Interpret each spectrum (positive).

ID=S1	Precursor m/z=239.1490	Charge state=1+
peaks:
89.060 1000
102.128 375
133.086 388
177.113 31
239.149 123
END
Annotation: [M+H]+ of C10H22O6; best candidate, uncertain: pentaethylene glycol, OCCOCCOCCOCCOCCO. Retention 24 s. Collision energy 40.
Peak assignments: 89.060 C4H9O2+ | 133.086 C6H13O3+ | 239.149 C10H23O6+ precursor
Ranked candidates for C10H22O6 [M+H]+: pentaethylene glycol, OCCOCCOCCOCCOCCO 0.58 | none of these 0.42

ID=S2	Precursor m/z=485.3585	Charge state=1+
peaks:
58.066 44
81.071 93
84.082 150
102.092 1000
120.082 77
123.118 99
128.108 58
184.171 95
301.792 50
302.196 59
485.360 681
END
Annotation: Likely CC1(C)CC(OC(=O)CCC(=O)OC2CC(C)(C)N(CCO)C(C)(C)C2)CC(C)(C)N1CCO (C26H48N2O6, [M+H]+). Retention 29 s. Collision energy 40.
Peak assignments: 58.066 C3H8N+ | 81.071 C6H9+ | 84.082 C5H10N+ tetrahydropyridinium (piperidine type) | 102.092 C5H12NO+ | 120.082 C8H10N+ | 123.118 C9H15+ | 128.108 C7H14NO+ | 184.171 C11H22NO+ from *C1CC(C)(C)N(CCO)C(C)(C)C1 | 485.360 C26H49N2O6+ precursor
Ranked candidates for C26H48N2O6 [M+H]+: CC1(C)CC(OC(=O)CCC(=O)OC2CC(C)(C)N(CCO)C(C)(C)C2)CC(C)(C)N1CCO 0.70 | CCON1C(C)(C)CC(OC(=O)CCC(=O)OC2CC(C)(C)N(OCC)C(C)(C)C2)CC1(C)C 0.04 | none of these 0.26

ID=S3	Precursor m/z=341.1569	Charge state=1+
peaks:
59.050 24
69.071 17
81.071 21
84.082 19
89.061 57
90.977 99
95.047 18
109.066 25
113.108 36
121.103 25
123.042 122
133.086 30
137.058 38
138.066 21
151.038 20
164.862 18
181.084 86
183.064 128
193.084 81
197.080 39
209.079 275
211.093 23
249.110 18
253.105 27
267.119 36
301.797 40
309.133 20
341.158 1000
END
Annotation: C15H26NaO7+; most likely C15H26O7 as [M+Na]+. No structure assigned. Another ion of the same compound would help confirm this. Retention 29 s. Collision energy 40.
Peak assignments: 59.050 C3H7O+ | 69.071 C5H9+ | 81.071 C6H9+ | 89.061 C4H9O2+ | 95.047 C4H8NaO+ | 109.066 C7H9O+ | 121.103 C9H13+ | 123.042 C5H8NaO2+ | 133.086 C6H13O3+ | 137.058 C6H10NaO2+ | 151.038 C6H8NaO3+ | 181.084 C8H14NaO3+ | 183.064 C7H12NaO4+ | 193.084 C9H14NaO3+ | 197.080 C8H14NaO4+ | 209.079 C9H14NaO4+ | 253.105 C11H18NaO5+ | 309.133 C14H22NaO6+ | 341.158 C15H26NaO7+ precursor

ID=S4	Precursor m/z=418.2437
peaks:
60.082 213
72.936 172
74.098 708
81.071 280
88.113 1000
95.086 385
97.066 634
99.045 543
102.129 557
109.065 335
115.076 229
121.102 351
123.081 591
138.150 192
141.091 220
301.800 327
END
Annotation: The ion is C20H36NO8+. A better scan would help confirm this. The spectrum may be mixed. Retention 34 s. Collision energy 40.
Peak assignments: 81.071 C6H9+ | 95.086 C7H11+ | 97.066 C6H9O+ | 99.045 C5H7O2+ | 109.065 C7H9O+ | 115.076 C6H11O2+ | 121.102 C9H13+ | 123.081 C8H11O+ | 141.091 C8H13O2+

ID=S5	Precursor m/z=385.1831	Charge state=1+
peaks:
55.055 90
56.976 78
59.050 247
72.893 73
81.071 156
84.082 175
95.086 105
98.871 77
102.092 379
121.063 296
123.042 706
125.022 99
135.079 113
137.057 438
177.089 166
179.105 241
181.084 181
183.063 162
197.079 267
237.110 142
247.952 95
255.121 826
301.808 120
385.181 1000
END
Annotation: Fragments with one fitting formula: 102.092 C5H12NO+, 95.086 C7H11+, 84.082 C5H10N+, 81.071 C6H9+, 55.055 C4H7+. Often a marker: 84.082 (lysine or pipecolate immonium); isomers are possible. Retention 34 s. Collision energy 40.

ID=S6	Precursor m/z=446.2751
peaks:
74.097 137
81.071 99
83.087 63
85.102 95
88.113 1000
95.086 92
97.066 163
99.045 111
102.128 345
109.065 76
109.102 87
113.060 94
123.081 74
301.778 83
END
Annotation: Tentative composition C22H40NO8+. A better scan would help confirm this. The spectrum may be mixed. Retention 35 s. Collision energy 40.
Peak assignments: 81.071 C6H9+ | 83.087 C6H11+ | 85.102 C6H13+ | 95.086 C7H11+ | 97.066 C6H9O+ | 99.045 C5H7O2+ | 109.065 C7H9O+ | 109.102 C8H13+ | 113.060 C6H9O2+ | 123.081 C8H11O+

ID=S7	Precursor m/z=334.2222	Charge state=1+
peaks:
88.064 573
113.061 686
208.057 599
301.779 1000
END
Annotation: The ion is C16H32NO6+. A better scan would help confirm this. Some main peaks are unassigned, so the spectrum may be mixed. Retention 35 s. Collision energy 40.

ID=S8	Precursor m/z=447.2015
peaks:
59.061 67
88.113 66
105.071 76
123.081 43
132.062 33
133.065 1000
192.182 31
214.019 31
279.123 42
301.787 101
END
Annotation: C24H31O8+; most likely C24H30O8 as [M+H]+. No structure assigned. Retention 35 s. Collision energy 40.
Peak assignments: 105.071 C8H9+ | 123.081 C8H11O+ | 133.065 C9H9O+

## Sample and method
Sample origin: Homo sapiens; Rickettsia parkeri
Acquired on: Thermo Q Exactive HF hybrid Orbitrap
Run details: material: A549 cells; treatment: Rickettsia parkeri infection; time: 4 days; strain: A549
Study: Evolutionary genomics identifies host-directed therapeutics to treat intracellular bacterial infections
